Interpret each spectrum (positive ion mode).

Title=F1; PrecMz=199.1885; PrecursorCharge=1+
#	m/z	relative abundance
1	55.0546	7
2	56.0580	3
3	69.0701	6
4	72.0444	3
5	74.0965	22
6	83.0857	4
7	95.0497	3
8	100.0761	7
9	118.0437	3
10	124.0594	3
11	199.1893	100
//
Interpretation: Tentatively Azacyclotridecan-2-one, O=C1CCCCCCCCCCCN1 (C12H23NO, [M+H]+). What was isolated is the M+1 isotope of that ion. Observed at 8.8 min. CE 57.

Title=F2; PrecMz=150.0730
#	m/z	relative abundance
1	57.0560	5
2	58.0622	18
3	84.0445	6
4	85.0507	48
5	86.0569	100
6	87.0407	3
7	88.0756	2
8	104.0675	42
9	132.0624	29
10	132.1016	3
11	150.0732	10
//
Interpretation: Precursor loses H2O to 132.0624, CH2O2 to 104.0675, CH2O2 + H2O to 86.0569. Observed at 8.8 min. CE 57.

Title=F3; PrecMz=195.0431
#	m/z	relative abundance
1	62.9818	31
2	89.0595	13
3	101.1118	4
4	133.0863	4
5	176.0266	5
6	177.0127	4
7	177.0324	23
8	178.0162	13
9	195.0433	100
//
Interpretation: Precursor loses NH3 to 178.0162, H2O to 177.0324. By mass alone: 89.0595 C4H9O2+. Observed at 8.8 min. CE 57.

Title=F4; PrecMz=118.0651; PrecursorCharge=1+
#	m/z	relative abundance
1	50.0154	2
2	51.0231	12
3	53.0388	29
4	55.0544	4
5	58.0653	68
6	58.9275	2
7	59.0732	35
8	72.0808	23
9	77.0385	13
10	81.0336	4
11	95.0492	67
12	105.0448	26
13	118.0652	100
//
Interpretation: Composition C8H8N+; not identified further. Observed at 8.8 min. CE 57.

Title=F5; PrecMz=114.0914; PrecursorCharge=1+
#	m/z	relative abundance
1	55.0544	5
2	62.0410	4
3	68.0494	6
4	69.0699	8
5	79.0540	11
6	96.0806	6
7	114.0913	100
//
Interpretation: [M+H]+ of C6H11NO, probably Caprolactam, OC1=NCCCCC1. Observed at 8.8 min. CE 57.
Peak formulas, by exact mass: 55.0544: C4H7+ loss of C2H5NO; 68.0494: C4H6N+ loss of C2H6O; 69.0699: C5H9+ loss of CH3NO; 79.0540: C6H7+ loss of H2O + NH3; 96.0806: C6H10N+ loss of H2O; 114.0913: C6H12NO+ (precursor)
Candidates for C6H11NO [M+H]+, with the chance of each: Caprolactam, OC1=NCCCCC1, p=70%; Cyclohexanone oxime, ON=C1CCCCC1, p=7%; none of these, p=23%

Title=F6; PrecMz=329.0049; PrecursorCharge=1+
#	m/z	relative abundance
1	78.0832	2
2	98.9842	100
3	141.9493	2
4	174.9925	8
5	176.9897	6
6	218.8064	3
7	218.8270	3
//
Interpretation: Ion formula probably C9H19Cl3O4P+. What was isolated is the M+2 isotope of that ion. Observed at 8.8 min. CE 57.

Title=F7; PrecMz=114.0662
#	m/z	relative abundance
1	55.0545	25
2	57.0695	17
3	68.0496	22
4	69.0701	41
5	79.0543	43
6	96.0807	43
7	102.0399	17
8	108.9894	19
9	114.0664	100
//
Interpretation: C4H8N3O+; most likely C4H7N3O as [M+H]+. No structure assigned. The spectrum may be mixed. Observed at 8.8 min. CE 57.

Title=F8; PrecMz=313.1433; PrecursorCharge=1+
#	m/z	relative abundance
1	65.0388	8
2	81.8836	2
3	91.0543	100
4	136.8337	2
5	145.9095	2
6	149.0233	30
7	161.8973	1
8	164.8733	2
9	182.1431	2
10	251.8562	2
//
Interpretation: [M+H]+ of C19H20O4; probably Benzyl butyl phthalate, CCCCOC(=O)c1ccccc1C(=O)OCc1ccccc1 or a near isomer. Class: Benzene and substituted derivatives. Observed at 8.9 min. CE 57.
Peak formulas, by exact mass: 65.0388: C5H5+; 91.0543: C7H7+; 149.0233: C8H5O3+
Candidates for C19H20O4 [M+H]+, with the chance of each: Benzyl butyl phthalate, CCCCOC(=O)c1ccccc1C(=O)OCc1ccccc1, p=85%; none of these, p=15%

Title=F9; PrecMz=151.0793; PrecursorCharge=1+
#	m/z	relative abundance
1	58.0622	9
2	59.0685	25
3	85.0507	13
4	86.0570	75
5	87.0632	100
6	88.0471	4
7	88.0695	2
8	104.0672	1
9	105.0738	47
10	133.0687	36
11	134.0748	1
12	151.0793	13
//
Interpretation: Precursor loses H2O to 133.0687, CH2O2 to 105.0738, CH2O2 + H2O to 87.0632. Observed at 8.9 min. CE 57.

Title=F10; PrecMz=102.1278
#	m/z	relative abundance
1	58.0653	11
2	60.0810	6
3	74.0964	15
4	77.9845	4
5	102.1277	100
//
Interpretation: C6H16N+; most likely C6H15N as [M+H]+. No structure assigned. Class: Organonitrogen compounds. Observed at 8.9 min. CE 57.
Peak formulas, by exact mass: 58.0653: C3H8N+ loss of C3H8; 60.0810: C3H10N+ loss of C3H6; 74.0964: C4H12N+ loss of C2H4; 102.1277: C6H16N+ (precursor)
Candidates for C6H15N [M+H]+, with the chance of each: Triethylamine, CCN(CC)CC, p=41%; hexylamine, CCCCCCN, p=16%; 1,3-Dimethylbutylamine, CC(C)CC(C)N, p=5%; none of these, p=38%

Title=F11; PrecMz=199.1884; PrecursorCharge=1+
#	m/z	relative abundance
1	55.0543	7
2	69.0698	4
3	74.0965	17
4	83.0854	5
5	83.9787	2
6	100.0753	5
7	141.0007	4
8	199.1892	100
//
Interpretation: Tentatively Azacyclotridecan-2-one, O=C1CCCCCCCCCCCN1 (C12H23NO, [M+H]+). What was isolated is the M+1 isotope of that ion. Observed at 8.9 min. CE 57.

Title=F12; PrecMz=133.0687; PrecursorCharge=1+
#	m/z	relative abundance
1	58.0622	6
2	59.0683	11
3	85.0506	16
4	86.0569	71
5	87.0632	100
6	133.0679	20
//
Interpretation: Precursor loses CH2O2 to 87.0632, C2H2O3 to 59.0683. Observed at 8.9 min. CE 57.

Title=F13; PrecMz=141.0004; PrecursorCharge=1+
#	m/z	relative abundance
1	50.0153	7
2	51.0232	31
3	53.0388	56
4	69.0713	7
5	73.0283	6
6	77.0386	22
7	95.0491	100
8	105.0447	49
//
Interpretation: Composition C6H5O2S+; not identified further. Some main peaks are unassigned, so the spectrum may be mixed. Observed at 8.9 min. CE 57.

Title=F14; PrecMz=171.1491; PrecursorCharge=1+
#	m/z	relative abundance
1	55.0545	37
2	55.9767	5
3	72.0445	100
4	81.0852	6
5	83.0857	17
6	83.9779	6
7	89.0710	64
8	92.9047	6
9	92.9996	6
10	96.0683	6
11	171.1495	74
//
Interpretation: C9H19N2O+; most likely C9H18N2O as [M+H]+. No structure assigned. Observed at 8.9 min. CE 57.
Peak formulas, by exact mass: 55.0545: C4H7+; 72.0445: C3H6NO+ loss of C6H13N; 83.0857: C6H11+ loss of C3H8N2O; 89.0710: C3H9N2O+ loss of C6H10; 171.1495: C9H19N2O+ (precursor)
Candidates for C9H18N2O [M+H]+, with the chance of each: 3-Cyclohexyl-1,1-dimethylurea, CN(C)C(=O)NC1CCCCC1, p=27%; none of these, p=73%

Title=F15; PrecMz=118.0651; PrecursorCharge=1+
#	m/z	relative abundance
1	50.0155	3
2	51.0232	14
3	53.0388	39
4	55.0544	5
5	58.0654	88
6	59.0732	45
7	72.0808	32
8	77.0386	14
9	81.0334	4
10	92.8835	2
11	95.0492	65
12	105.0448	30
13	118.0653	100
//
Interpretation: Composition C8H8N+; not identified further. Observed at 8.9 min. CE 57.

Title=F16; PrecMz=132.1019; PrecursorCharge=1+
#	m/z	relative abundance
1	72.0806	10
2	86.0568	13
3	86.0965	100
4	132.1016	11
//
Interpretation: Tentatively Leucine, CC(C)CC(N)C(=O)O or a related isomer (C6H13NO2, [M+H]+). Class: Carboxylic acids and derivatives. Observed at 8.9 min. CE 57.
Peak formulas, by exact mass: 72.0806: C4H10N+ loss of C2H4O2; 86.0965: C5H12N+ loss of CH2O2; 132.1016: C6H14NO2+ (precursor)
Candidates for C6H13NO2 [M+H]+, with the chance of each: Leucine, CC(C)CC(N)C(=O)O, p=27%; Isoleucine, CCC(C)C(N)C(=O)O, p=9%; none of these, p=64%

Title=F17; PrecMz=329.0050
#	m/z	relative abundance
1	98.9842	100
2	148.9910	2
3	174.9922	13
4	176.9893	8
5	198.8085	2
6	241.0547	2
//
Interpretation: Ion formula probably C9H19Cl3O4P+. What was isolated is the M+2 isotope of that ion. Observed at 8.9 min. CE 57.

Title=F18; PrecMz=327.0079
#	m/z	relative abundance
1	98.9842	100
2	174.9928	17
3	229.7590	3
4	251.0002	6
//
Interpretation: Ion formula probably C9H19Cl3O4P+. Observed at 8.9 min. CE 57.
Candidates for C9H18Cl3O4P [M+H]+, with the chance of each: Tris(2-chloropropyl) phosphate, CC(Cl)COP(=O)(OCC(C)Cl)OCC(C)Cl, p=39%; Tris(1-chloro-2-propyl)phosphate, CC(CCl)OP(=O)(OC(C)CCl)OC(C)CCl, p=17%; bis(1-chloropropan-2-yl) 2-chloropropyl phosphate, CC(Cl)COP(=O)(OC(C)CCl)OC(C)CCl, p=6%; 1-chloropropan-2-yl bis(2-chloropropyl) phosphate, CC(Cl)COP(=O)(OCC(C)Cl)OC(C)CCl, p=4%; Tris(3-chloropropyl) phosphate, O=P(OCCCCl)(OCCCCl)OCCCCl, p=4%; none of these, p=30%

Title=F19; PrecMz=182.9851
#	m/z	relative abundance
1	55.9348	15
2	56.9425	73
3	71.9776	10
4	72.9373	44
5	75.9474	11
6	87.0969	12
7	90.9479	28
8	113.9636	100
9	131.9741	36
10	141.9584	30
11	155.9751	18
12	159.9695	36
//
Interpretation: Reads as inorganic or metal-containing ion. Observed at 8.9 min. CE 57.

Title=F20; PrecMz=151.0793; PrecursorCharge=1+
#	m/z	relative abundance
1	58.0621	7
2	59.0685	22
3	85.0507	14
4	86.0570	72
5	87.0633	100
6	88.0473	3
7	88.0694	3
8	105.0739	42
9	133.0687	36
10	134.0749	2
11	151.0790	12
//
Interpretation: Precursor loses H2O to 133.0687, CH2O2 to 105.0739, CH2O2 + H2O to 87.0633. Observed at 8.9 min. CE 57.

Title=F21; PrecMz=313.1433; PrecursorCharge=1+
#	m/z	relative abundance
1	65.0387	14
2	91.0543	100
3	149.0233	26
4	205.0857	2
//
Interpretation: [M+H]+ of C19H20O4; probably Benzyl butyl phthalate, CCCCOC(=O)c1ccccc1C(=O)OCc1ccccc1 or a near isomer. Class: Benzene and substituted derivatives. Observed at 8.9 min. CE 57.
Peak formulas, by exact mass: 65.0387: C5H5+; 91.0543: C7H7+; 149.0233: C8H5O3+
Candidates for C19H20O4 [M+H]+, with the chance of each: Benzyl butyl phthalate, CCCCOC(=O)c1ccccc1C(=O)OCc1ccccc1, p=85%; none of these, p=15%

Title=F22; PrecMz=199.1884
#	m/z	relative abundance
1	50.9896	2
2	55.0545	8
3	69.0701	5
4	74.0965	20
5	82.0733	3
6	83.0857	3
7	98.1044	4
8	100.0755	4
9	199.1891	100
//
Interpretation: By mass alone: 74.0965 C4H12N+. Observed at 8.9 min. CE 57.

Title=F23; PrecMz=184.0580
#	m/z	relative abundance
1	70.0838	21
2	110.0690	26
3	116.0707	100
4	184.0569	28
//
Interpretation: C6H11NNaO4+; most likely C6H11NO4 as [M+Na]+. No structure assigned. Class: Carboxylic acids and derivatives. Another ion of the same compound would help confirm this. Observed at 8.9 min. CE 57.
Peak formulas, by exact mass: 116.0707: C5H10NO2+ loss of CHNaO2; 184.0569: C6H11NNaO4+ (precursor)

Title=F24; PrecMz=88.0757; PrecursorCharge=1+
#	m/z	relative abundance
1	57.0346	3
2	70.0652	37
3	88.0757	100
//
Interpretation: C4H10NO+; most likely C4H9NO as [M+H]+. No structure assigned. This scan alone may not settle the call. Observed at 8.9 min. CE 57.
Peak formulas, by exact mass: 70.0652: C4H8N+ loss of H2O; 88.0757: C4H10NO+ (precursor)
Candidates for C4H9NO [M+H]+, with the chance of each: 2-(1-Aziridinyl)ethanol, OCCN1CC1, p=24%; 2-aminobut-3-en-2-ol, C=CC(C)(N)O, p=4%; (1-methylaziridin-2-yl)methanol, CN1CC1CO, p=3%; none of these, p=69%

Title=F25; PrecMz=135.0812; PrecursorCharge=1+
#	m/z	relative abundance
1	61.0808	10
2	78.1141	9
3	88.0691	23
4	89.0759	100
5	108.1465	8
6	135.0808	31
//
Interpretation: Tentative formulas, best first: C6H12FO2+ (score 1.00, explains 42%). If right, neutral C6H11FO2, [M+H]+. Precursor loses CH2O2 to 89.0759. Observed at 9.0 min. CE 57.

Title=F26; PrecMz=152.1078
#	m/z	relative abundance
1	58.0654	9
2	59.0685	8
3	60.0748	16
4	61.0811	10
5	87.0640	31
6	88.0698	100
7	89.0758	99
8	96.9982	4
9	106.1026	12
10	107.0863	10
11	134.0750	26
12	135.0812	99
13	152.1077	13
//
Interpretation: Precursor loses NH3 to 135.0812, CH2O2 to 106.1026. By mass alone: 58.0654 C3H8N+. Observed at 9.0 min. CE 57.

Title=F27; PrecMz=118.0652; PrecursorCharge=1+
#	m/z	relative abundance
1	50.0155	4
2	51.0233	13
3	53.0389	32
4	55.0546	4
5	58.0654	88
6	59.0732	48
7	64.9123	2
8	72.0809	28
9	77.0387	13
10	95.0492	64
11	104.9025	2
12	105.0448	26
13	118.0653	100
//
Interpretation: Composition C8H8N+; not identified further. Observed at 9.0 min. CE 57.

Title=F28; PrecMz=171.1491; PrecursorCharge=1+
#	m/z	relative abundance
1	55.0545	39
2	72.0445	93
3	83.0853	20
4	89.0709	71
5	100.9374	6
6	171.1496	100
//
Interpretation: C9H19N2O+; most likely C9H18N2O as [M+H]+. No structure assigned. Observed at 9.0 min. CE 57.
Peak formulas, by exact mass: 55.0545: C4H7+; 72.0445: C3H6NO+ loss of C6H13N; 83.0853: C6H11+ loss of C3H8N2O; 89.0709: C3H9N2O+ loss of C6H10; 171.1496: C9H19N2O+ (precursor)
Candidates for C9H18N2O [M+H]+, with the chance of each: 3-Cyclohexyl-1,1-dimethylurea, CN(C)C(=O)NC1CCCCC1, p=28%; none of these, p=72%

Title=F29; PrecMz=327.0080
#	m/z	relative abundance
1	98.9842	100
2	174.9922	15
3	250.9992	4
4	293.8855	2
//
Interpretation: Ion formula probably C9H19Cl3O4P+. Observed at 9.0 min. CE 57.
Peak formulas, by exact mass: 250.9992: C6H14Cl2O4P+ loss of C3H5Cl
Candidates for C9H18Cl3O4P [M+H]+, with the chance of each: Tris(2-chloropropyl) phosphate, CC(Cl)COP(=O)(OCC(C)Cl)OCC(C)Cl, p=39%; Tris(1-chloro-2-propyl)phosphate, CC(CCl)OP(=O)(OC(C)CCl)OC(C)CCl, p=17%; bis(1-chloropropan-2-yl) 2-chloropropyl phosphate, CC(Cl)COP(=O)(OC(C)CCl)OC(C)CCl, p=6%; 1-chloropropan-2-yl bis(2-chloropropyl) phosphate, CC(Cl)COP(=O)(OCC(C)Cl)OC(C)CCl, p=4%; Tris(3-chloropropyl) phosphate, O=P(OCCCCl)(OCCCCl)OCCCCl, p=4%; none of these, p=30%

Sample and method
Mass spectrometer: Thermo Q Exactive HF hybrid Orbitrap
Run type: blank
Title: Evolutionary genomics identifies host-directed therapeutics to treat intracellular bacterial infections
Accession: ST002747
